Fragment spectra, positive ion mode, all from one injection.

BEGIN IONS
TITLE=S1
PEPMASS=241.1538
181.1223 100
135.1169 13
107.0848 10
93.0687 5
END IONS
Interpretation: Likely formula C12H20N2O3 ([M+H]+, ion C12H21N2O3+). tR 508 s.
Candidates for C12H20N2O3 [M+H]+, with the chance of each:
Tetrabarbital, CCCC(CC)C1(CC)C(=O)NC(=O)NC1=O: 0.31
none of these: 0.69
Annotated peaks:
m/z 181.1223 C11H17O2+ loss of CH4N2O
m/z 135.1169 C10H15+ loss of C2H6N2O3
m/z 107.0848 C8H11+ loss of C4H10N2O3
m/z 93.0687 C7H9+ loss of C5H12N2O3

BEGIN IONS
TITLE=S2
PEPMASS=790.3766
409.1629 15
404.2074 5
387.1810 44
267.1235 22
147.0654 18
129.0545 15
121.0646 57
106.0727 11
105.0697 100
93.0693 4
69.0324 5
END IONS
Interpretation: Likely formula C22H26O6 ([2M+NH4]+, ion C44H56NO12+). Another ion of the same compound would help confirm this. tR 612 s.
Annotated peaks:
m/z 409.1629 C24H25O6+
m/z 404.2074 C22H30NO6+
m/z 387.1810 C22H27O6+
m/z 267.1235 C17H17NO2+•
m/z 147.0654 C6H11O4+
m/z 129.0545 C6H9O3+
m/z 121.0646 C8H9O+
m/z 105.0697 C8H9+
m/z 93.0693 C7H9+
m/z 69.0324 C4H5O+

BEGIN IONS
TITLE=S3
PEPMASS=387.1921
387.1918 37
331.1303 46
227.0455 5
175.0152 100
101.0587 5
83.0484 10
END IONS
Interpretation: Tentative composition C21H27N2O5+. A better scan would help confirm this. tR 653 s.

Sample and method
Organism or sample type: Acanthophora
Instrument: impact II
Preparation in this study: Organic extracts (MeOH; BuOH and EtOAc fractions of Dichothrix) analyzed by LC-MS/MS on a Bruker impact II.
Project: Sea Urchin Feeding studies
